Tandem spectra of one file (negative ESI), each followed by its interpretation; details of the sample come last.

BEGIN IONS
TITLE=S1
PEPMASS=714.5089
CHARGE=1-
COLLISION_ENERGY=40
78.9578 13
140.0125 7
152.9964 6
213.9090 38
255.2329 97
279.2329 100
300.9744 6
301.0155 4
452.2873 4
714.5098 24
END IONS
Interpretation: Composition C39H73NO8P-; not identified further. This scan alone may not settle the call. Retention 550 s.

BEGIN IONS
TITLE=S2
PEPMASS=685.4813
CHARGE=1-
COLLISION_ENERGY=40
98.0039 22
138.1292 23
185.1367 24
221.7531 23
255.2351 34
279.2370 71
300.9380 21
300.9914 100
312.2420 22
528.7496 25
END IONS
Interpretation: Best ion formula, uncertain: C38H70O8P-. This scan alone may not settle the call. Much of the strong signal is not assigned to this ion. Retention 552 s.

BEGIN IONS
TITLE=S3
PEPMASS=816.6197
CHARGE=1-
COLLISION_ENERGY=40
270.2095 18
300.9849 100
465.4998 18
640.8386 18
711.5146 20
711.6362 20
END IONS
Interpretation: Best ion formula, uncertain: C45H86NO11-. This ion alone may not settle the call. Retention 552 s.

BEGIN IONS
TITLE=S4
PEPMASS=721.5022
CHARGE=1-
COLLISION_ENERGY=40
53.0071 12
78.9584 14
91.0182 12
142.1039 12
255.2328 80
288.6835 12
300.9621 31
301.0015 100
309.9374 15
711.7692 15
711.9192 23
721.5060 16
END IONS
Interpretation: Composition C38H74O10P-; not identified further. Retention 553 s.

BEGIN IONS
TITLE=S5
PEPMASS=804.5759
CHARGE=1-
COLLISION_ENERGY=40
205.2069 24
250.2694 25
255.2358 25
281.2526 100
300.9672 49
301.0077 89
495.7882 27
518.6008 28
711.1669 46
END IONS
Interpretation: Composition C43H83NO10P-; not identified further. Much of the strong signal is not assigned to this ion. Retention 552 s.

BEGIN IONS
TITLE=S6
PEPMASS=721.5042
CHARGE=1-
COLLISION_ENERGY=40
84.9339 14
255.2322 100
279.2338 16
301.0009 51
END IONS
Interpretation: Best ion formula, uncertain: C38H74O10P-. Retention 551 s.
Peak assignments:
- 255.2322 C16H31O2-

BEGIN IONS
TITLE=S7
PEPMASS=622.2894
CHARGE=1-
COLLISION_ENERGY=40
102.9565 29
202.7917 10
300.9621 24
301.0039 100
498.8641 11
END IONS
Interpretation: Best ion formula, uncertain: C27H51ClNNaO9P-. This ion alone may not settle the call. Retention 552 s.

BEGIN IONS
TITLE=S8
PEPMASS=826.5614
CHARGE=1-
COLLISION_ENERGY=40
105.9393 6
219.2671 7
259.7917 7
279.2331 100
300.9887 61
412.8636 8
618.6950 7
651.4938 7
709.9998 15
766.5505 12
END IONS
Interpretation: Best ion formula, uncertain: C45H81NO10P-. Retention 550 s.

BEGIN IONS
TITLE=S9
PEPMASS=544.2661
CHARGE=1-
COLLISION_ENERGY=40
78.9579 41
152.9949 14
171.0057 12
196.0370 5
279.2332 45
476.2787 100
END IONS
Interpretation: Best ion formula, uncertain: C24H44NNaO9P-. This ion alone may not settle the call. Retention 547 s.

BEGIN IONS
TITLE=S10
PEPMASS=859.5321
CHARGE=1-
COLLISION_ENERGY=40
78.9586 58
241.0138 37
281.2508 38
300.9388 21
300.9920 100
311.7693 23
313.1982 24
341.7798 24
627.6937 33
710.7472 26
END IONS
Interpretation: Composition C45H80O13P-; not identified further. This scan alone may not settle the call. Retention 552 s.

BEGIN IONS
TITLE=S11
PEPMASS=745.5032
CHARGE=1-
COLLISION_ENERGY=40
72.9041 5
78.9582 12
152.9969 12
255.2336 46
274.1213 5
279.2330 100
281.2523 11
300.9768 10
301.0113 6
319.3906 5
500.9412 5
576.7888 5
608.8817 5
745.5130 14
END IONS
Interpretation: Composition C40H74O10P-; not identified further. This scan alone may not settle the call. Retention 548 s.

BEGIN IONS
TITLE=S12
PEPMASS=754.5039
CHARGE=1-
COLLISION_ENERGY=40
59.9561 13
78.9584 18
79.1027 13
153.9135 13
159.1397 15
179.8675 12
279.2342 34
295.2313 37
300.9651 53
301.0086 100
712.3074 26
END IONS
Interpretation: Best ion formula, uncertain: C41H73NO9P-. Retention 552 s.

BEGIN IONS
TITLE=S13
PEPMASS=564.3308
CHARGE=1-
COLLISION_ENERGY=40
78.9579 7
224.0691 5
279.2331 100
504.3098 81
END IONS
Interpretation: Best ion formula, uncertain: C27H51NO9P-. This ion alone may not settle the call. Retention 548 s.

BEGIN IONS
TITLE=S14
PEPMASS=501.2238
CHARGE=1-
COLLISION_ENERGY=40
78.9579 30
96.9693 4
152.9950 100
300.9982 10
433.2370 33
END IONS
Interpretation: Probably LPA 18:2, C21H39O7P, as [M-H+HCOONa]-. This ion alone may not settle the call. Retention 548 s.
Peak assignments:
- 78.9579 O3P-
- 96.9693 H2O4P-

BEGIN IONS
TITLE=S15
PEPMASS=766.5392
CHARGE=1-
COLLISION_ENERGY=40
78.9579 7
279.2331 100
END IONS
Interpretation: Composition C43H77NO8P-; not identified further. This scan alone may not settle the call. Retention 552 s.

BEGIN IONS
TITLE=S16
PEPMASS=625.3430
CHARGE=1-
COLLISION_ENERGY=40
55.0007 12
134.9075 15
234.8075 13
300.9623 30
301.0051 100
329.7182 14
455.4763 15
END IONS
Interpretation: Best ion formula, uncertain: C29H53O14-. This scan alone may not settle the call. Much of the strong signal is not assigned to this ion. Retention 551 s.

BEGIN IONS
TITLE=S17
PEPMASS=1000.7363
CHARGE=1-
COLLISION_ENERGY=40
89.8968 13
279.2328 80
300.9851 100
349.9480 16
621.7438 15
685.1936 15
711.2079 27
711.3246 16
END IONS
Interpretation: Best ion formula, uncertain: C59H103NO9P-. This scan alone may not settle the call. Retention 551 s.

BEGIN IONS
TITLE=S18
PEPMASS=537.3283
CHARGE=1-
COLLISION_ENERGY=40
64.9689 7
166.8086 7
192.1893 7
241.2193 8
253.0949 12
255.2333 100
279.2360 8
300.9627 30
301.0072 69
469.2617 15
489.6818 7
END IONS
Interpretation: Best ion formula, uncertain: C26H49O11-. This scan alone may not settle the call. Retention 553 s.

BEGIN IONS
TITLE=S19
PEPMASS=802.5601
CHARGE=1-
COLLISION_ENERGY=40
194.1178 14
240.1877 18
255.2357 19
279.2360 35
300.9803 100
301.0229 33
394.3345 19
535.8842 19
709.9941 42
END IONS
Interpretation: Best ion formula, uncertain: C43H81NO10P-. Retention 551 s.

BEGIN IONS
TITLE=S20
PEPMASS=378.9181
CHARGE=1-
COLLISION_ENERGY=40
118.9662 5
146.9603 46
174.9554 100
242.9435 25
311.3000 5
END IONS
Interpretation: Reads as inorganic or metal-containing ion. Retention 551 s.

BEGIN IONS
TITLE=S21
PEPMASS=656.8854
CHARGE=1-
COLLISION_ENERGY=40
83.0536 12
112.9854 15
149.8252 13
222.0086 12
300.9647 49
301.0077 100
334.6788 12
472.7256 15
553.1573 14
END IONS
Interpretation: Reads as inorganic or metal-containing ion. Retention 552 s.

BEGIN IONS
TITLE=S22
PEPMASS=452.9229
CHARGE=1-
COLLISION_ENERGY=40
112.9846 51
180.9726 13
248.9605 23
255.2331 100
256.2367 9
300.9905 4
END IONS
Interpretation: Reads as inorganic or metal-containing ion. The spectrum may be mixed. Retention 548 s.

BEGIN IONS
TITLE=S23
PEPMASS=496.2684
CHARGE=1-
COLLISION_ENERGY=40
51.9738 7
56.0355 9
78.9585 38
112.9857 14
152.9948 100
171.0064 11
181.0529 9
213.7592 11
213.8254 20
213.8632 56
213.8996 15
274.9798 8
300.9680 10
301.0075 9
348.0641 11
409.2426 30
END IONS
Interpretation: Composition C22H43NO9P-; not identified further. Retention 549 s.

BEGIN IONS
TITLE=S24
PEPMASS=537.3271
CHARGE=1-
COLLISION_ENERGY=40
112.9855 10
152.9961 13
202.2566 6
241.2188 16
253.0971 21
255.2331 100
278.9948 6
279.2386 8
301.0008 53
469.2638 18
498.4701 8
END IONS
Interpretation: Best ion formula, uncertain: C26H49O11-. This scan alone may not settle the call. Retention 552 s.

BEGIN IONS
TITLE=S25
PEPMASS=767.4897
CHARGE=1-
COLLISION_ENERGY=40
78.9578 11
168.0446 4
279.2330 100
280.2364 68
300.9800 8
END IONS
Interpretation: Composition C42H72O10P-; not identified further. The spectrum may be mixed. Retention 550 s.

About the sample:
Species: Triticum aestivum
Instrument: Thermo Q Exactive HF-X Orbitrap
Preparation in this study: Grains (100 mg) ground in liquid nitrogen, extracted with 80% methanol, diluted to 53% methanol. Hypersil Gold C18 column, 12-min gradient, Q Exactive HF-X, positive and negative polarity.
Study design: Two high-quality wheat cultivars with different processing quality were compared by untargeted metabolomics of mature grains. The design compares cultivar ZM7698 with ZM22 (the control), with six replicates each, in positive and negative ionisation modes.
This injection: strain: Zhoumai 22; method: negative polarity, C18; extract: 80% methanol; material: grain
Study: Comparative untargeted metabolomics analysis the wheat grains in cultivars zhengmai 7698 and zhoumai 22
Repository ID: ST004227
